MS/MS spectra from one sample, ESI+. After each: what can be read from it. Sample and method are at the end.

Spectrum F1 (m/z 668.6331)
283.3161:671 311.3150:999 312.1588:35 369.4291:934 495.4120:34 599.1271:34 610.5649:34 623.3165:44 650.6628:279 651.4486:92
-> Ion formula C45H82NO2+; adduct and structure open. A better scan would help confirm this. Much of the strong signal is not assigned to this ion. Eluted at 1764 s.

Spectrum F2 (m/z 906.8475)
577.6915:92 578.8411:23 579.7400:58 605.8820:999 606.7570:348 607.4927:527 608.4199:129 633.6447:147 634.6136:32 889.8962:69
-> Ion formula probably C57H112NO6+. Much of the strong signal is not assigned to this ion. Eluted at 1764 s.

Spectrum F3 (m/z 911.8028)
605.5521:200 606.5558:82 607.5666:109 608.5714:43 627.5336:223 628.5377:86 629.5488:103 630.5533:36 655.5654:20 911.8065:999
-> C57H108NaO6+; most likely C57H108O6 as [M+Na]+. No structure assigned. Confidence 0.87. Eluted at 1765 s.
Peaks: 911.8065 C57H108NaO6+ (precursor) | 655.5654 C41H76NaO4+ | 627.5336 C39H72NaO4+ | 607.5666 C39H75O4+ | 605.5521 C39H73O4+

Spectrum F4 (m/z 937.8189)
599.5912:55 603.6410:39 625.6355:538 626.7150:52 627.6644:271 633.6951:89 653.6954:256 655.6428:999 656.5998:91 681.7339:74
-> Ion formula C59H110NaO6+; adduct and structure open. A better scan would help confirm this. Eluted at 1766 s.

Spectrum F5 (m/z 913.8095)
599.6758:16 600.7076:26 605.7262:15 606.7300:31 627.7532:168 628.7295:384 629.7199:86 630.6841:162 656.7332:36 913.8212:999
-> Ion formula probably C57H108NaO6+. The selected precursor is its M+2 isotope peak. Eluted at 1769 s.

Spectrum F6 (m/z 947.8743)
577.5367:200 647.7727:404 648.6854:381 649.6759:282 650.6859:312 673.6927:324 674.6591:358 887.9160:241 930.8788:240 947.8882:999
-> Ion formula probably C59H115N2O6+. A better scan would help confirm this. Eluted at 1770 s.

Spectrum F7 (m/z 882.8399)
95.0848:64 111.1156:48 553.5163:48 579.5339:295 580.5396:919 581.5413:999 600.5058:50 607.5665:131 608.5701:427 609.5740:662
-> Ion formula probably C55H110NO6+. The selected precursor is its M+2 isotope peak. Eluted at 1772 s.

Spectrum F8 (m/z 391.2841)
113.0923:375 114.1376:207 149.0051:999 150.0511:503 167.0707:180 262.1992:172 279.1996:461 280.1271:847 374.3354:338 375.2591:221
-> Ion formula probably C24H39O4+. Much of the strong signal is not assigned to this ion. Eluted at 1782 s.

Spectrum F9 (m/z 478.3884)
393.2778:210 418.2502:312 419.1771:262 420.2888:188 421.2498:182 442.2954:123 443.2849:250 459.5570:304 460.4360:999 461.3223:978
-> Ion formula probably C29H52NO4+. A better scan would help confirm this. Eluted at 1783 s.

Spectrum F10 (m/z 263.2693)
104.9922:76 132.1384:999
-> Ion formula probably C14H35N2O2+. Confidence 0.74. Eluted at 1786 s.
Peaks: 132.1384 C7H18NO+

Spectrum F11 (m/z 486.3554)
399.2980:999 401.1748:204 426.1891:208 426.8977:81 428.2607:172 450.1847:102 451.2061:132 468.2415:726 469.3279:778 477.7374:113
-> Ion formula probably C30H48NO4+. A better scan would help confirm this. Eluted at 1802 s.

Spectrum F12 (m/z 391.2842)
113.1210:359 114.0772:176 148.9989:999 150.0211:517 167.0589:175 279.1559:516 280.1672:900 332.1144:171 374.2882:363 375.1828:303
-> C24H39O4+; most likely C24H38O4 as [M+H]+. No structure assigned. Much of the strong signal is not assigned to this ion. Eluted at 1806 s.

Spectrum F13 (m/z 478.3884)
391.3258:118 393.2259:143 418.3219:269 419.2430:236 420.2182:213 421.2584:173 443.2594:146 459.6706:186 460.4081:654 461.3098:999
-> Ion formula probably C29H52NO4+. Eluted at 1809 s.

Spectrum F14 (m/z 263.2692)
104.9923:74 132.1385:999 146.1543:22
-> Ion formula probably C14H35N2O2+. Confidence 0.74. Eluted at 1813 s.
Peaks: 132.1385 C7H18NO+

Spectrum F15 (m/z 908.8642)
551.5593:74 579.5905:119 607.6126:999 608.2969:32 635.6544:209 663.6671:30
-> Ion formula C57H114NO6+; adduct and structure open. Eluted at 1817 s.

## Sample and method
Organism: Homo sapiens
Acquired on: LTQ Velos ETD
Material: blood plasma
Clinical group: reference population, no known metabolic disease
Method: LC-MS/MS lipidomics positive mode
Study: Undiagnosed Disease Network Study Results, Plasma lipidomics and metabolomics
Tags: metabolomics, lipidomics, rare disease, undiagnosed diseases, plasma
